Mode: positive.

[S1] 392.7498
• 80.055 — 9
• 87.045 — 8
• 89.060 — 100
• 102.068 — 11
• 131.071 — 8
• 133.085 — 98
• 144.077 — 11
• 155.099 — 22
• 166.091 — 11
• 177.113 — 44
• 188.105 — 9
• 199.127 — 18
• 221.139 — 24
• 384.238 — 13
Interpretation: Fragments with one fitting formula: 144.077 C5H10N3O2+, 131.071 C6H11O3+, 89.060 C4H9O2+, 87.045 C4H7O2+. Commonly read as 89.060 (polyethylene glycol unit), though other structures fit. Retention 3.2 min.

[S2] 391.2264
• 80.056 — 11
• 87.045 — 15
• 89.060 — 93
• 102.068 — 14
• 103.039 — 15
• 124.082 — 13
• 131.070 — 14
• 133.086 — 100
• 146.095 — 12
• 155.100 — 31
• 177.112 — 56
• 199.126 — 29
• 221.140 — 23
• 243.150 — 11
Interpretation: Reads as magnesium adduct ion (MgC14H36N2O7Na+). Confidence 0.58. Retention 3.2 min.

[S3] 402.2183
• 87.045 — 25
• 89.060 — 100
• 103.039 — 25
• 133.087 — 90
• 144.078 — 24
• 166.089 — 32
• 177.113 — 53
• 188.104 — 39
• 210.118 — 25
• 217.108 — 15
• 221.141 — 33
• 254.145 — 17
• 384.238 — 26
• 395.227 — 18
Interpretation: Reads as magnesium adduct ion (MgC12H34N4O9+). Confidence 0.68. Retention 3.2 min.

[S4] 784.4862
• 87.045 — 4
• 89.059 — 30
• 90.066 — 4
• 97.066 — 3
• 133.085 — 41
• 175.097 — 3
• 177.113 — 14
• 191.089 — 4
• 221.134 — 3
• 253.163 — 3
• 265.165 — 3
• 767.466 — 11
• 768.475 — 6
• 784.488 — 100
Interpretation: Fragments with one fitting formula: 89.059 C4H9O2+. Commonly read as 89.059 (polyethylene glycol unit), though other structures fit. Retention 3.2 min.

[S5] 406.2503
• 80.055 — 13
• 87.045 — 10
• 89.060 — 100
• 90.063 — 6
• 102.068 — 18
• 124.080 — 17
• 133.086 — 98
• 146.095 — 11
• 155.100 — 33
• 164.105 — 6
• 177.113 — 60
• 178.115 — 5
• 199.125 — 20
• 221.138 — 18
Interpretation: Fragments with one fitting formula: 89.060 C4H9O2+, 87.045 C4H7O2+. Commonly read as 89.060 (polyethylene glycol unit), though other structures fit. Retention 3.2 min.

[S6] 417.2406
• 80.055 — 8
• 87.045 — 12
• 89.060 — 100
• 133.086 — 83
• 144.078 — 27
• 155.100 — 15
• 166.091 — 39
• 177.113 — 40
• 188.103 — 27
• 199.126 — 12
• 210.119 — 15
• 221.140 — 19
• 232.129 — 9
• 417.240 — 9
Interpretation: Fragments with one fitting formula: 89.060 C4H9O2+, 87.045 C4H7O2+. Commonly read as 89.060 (polyethylene glycol unit), though other structures fit. Retention 3.2 min.

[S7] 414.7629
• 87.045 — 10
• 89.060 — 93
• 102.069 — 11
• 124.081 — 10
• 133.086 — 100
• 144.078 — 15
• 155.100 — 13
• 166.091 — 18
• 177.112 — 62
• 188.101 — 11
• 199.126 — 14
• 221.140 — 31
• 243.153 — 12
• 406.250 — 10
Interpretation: Fragments with one fitting formula: 89.060 C4H9O2+, 87.045 C4H7O2+. Commonly read as 89.060 (polyethylene glycol unit), though other structures fit. Retention 3.3 min.

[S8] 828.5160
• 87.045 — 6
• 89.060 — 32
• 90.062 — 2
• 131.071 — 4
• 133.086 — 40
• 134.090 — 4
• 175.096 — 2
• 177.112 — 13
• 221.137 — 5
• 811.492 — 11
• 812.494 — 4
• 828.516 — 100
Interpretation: [M+NH4]+ of C36H74O19; best candidate, uncertain: OCCOCCOCCOCCOCCOCCOCCOCCOCCOCCOCCOCCOCCOCCOCCOCCOCCOCCO. Confidence 0.64. Retention 3.3 min.
Fragment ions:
m/z 87.045 C4H7O2+
m/z 89.060 C4H9O2+
m/z 131.071 C6H11O3+
m/z 175.096 C8H15O4+
m/z 811.492 C36H75O19+ (NH3 lost)
m/z 828.516 C36H78NO19+ (precursor)
Structure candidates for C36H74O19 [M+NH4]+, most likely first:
OCCOCCOCCOCCOCCOCCOCCOCCOCCOCCOCCOCCOCCOCCOCCOCCOCCOCCO, p=64%
other, p=36%

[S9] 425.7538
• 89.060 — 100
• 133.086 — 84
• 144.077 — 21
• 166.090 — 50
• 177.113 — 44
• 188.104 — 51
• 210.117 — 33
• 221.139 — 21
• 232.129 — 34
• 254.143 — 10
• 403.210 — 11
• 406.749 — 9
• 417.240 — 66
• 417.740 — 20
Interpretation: Fragments with one fitting formula: 89.060 C4H9O2+. Commonly read as 89.060 (polyethylene glycol unit), though other structures fit. Retention 3.3 min.

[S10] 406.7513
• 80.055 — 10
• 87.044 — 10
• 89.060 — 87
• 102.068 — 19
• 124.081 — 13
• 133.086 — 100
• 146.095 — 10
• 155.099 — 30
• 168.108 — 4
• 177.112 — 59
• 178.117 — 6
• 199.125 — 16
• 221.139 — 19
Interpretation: Fragments with one fitting formula: 89.060 C4H9O2+, 87.044 C4H7O2+. Commonly read as 89.060 (polyethylene glycol unit), though other structures fit. Retention 3.3 min.

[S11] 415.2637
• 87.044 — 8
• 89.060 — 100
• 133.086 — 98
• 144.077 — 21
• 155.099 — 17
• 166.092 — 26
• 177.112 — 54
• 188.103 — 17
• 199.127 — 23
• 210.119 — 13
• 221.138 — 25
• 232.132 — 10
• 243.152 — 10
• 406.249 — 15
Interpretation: Fragments with one fitting formula: 144.077 C5H10N3O2+, 89.060 C4H9O2+, 87.044 C4H7O2+. Commonly read as 89.060 (polyethylene glycol unit), though other structures fit. Retention 3.3 min.

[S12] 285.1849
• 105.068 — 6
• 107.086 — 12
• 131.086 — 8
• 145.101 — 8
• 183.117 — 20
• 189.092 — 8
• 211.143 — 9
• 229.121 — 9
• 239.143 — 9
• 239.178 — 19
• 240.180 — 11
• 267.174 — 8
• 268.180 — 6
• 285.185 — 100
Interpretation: Ion formula C19H25O2+; adduct and structure open. Retention 3.3 min.

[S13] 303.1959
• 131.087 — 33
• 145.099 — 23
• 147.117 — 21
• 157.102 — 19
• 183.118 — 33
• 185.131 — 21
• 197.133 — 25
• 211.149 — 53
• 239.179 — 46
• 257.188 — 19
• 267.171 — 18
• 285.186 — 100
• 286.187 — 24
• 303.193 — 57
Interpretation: Precursor loses H2O to 285.186. Fragments with one fitting formula: 147.117 C11H15+. Retention 3.3 min.

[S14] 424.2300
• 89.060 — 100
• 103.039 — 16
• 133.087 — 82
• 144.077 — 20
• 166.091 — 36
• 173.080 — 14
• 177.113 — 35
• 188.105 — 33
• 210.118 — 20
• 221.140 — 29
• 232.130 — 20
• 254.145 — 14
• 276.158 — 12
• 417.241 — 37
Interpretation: Reads as magnesium adduct ion (MgC16H37N4O5Cl+). Confidence 0.66. Retention 3.3 min.

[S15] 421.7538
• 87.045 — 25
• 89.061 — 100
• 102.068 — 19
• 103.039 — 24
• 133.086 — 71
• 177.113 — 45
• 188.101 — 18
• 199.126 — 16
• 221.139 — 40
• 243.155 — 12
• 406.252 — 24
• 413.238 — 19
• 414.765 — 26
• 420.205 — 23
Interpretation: Fragments with one fitting formula: 103.039 C4H7O3+, 87.045 C4H7O2+. Retention 3.3 min.

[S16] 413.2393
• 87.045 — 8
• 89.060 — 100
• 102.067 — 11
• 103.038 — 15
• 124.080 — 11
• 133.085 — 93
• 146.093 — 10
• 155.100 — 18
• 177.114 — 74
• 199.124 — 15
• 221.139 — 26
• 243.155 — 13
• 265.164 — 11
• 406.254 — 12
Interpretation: Reads as magnesium adduct ion (MgC15H39N3O6S+). Confidence 0.61. Retention 3.3 min.

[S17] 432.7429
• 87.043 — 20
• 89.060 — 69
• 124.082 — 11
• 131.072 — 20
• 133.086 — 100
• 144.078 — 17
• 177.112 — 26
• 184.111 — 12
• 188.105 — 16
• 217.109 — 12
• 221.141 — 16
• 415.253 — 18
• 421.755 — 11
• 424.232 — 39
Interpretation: Fragments with one fitting formula: 89.060 C4H9O2+. Commonly read as 89.060 (polyethylene glycol unit), though other structures fit. Retention 3.3 min.

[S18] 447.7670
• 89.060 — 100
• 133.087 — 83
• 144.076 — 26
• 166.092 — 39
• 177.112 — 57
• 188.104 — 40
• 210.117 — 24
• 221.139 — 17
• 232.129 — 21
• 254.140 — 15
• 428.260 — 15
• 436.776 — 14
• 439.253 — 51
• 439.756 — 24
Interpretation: Fragments with one fitting formula: 89.060 C4H9O2+. Commonly read as 89.060 (polyethylene glycol unit), though other structures fit. Retention 3.3 min.

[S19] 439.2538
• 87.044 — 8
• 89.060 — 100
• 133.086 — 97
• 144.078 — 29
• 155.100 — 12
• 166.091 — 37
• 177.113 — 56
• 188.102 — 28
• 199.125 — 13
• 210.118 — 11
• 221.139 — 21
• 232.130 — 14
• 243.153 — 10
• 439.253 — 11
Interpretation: Ion formula probably C20H39O10+. Another ion of the same compound would help confirm this. Confidence 0.62. Retention 3.3 min.
Fragment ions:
m/z 87.044 C4H7O2+
m/z 89.060 C4H9O2+
m/z 221.139 C10H21O5+
m/z 439.253 C20H39O10+ (precursor)

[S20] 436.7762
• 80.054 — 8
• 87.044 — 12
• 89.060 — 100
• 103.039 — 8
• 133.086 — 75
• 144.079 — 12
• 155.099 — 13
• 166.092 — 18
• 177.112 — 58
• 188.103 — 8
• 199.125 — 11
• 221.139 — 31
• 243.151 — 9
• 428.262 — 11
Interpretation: Fragments with one fitting formula: 103.039 C4H7O3+, 89.060 C4H9O2+, 87.044 C4H7O2+. Commonly read as 89.060 (polyethylene glycol unit), though other structures fit. Retention 3.3 min.

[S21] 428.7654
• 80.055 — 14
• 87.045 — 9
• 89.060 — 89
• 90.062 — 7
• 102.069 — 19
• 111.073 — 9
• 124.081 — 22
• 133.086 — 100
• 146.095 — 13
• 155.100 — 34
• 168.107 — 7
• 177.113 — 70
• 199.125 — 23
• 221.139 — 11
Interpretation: Fragments with one fitting formula: 89.060 C4H9O2+, 87.045 C4H7O2+. Commonly read as 89.060 (polyethylene glycol unit), though other structures fit. Retention 3.3 min.

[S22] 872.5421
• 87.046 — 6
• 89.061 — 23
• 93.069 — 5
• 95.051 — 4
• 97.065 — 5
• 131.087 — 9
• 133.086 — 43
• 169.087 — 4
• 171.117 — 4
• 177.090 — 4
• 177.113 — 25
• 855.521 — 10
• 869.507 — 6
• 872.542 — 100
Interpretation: Likely OCCOCCOCCOCCOCCOCCOCCOCCOCCOCCOCCOCCOCCOCCOCCOCCOCCOCCOCCO (C38H78O20, [M+NH4]+). Confidence 0.72. Retention 3.3 min.
Fragment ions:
m/z 93.069 C7H9+
m/z 97.065 C6H9O+
m/z 131.087 C10H11+
m/z 169.087 C9H13O3+
m/z 171.117 C13H15+
m/z 872.542 C38H82NO20+ (precursor)
Structure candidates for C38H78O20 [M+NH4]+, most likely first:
OCCOCCOCCOCCOCCOCCOCCOCCOCCOCCOCCOCCOCCOCCOCCOCCOCCOCCOCCO, p=72%
other, p=28%

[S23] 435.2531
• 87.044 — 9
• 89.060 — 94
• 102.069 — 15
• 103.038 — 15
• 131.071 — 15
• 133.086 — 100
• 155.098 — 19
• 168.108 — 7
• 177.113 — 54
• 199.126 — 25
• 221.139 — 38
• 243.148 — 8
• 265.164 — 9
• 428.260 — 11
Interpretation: Fragments with one fitting formula: 131.071 C6H11O3+, 89.060 C4H9O2+, 87.044 C4H7O2+. Commonly read as 89.060 (polyethylene glycol unit), though other structures fit. Retention 3.3 min.

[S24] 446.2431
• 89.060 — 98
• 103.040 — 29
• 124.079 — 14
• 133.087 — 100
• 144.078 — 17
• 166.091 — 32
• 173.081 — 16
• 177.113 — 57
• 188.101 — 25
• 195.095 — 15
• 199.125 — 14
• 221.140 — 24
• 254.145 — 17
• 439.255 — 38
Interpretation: Reads as magnesium adduct ion (MgC14H38N4O10+). Confidence 0.69. Retention 3.3 min.

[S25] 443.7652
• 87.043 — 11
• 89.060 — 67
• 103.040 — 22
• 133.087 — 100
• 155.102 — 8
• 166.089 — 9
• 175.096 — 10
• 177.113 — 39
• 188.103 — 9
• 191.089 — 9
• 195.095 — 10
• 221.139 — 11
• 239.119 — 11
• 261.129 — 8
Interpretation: Fragments with one fitting formula: 89.060 C4H9O2+. Commonly read as 89.060 (polyethylene glycol unit), though other structures fit. Retention 3.3 min.

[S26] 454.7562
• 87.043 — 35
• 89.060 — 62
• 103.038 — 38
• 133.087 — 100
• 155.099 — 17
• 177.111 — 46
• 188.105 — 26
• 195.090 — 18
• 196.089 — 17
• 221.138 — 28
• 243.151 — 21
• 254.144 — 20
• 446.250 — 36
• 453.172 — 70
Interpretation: Fragments with one fitting formula: 89.060 C4H9O2+. Commonly read as 89.060 (polyethylene glycol unit), though other structures fit. Retention 3.3 min.

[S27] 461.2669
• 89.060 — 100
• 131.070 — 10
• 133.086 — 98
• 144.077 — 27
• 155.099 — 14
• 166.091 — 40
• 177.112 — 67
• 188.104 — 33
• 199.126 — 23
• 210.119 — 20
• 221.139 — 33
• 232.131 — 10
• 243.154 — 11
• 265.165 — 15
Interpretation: Fragments with one fitting formula: 144.077 C5H10N3O2+, 89.060 C4H9O2+. Commonly read as 89.060 (polyethylene glycol unit), though other structures fit. Retention 3.3 min.

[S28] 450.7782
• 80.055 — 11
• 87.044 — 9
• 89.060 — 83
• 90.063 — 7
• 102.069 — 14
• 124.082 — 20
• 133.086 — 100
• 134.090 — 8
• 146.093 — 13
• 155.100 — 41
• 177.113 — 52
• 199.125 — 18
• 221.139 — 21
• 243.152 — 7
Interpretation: Fragments with one fitting formula: 89.060 C4H9O2+, 87.044 C4H7O2+. Commonly read as 89.060 (polyethylene glycol unit), though other structures fit. Retention 3.4 min.

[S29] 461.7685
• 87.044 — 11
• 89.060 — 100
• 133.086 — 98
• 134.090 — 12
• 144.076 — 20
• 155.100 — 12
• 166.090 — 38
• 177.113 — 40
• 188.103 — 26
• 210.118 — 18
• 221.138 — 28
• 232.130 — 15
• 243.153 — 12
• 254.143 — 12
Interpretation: Fragments with one fitting formula: 89.060 C4H9O2+, 87.044 C4H7O2+. Commonly read as 89.060 (polyethylene glycol unit), though other structures fit. Retention 3.4 min.

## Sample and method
Organism: Homo sapiens
MS platform: maXis
Study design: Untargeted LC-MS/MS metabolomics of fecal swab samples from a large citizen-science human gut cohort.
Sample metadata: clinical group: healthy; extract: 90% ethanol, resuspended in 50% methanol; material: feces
Data set: AmericanGut3K dataset
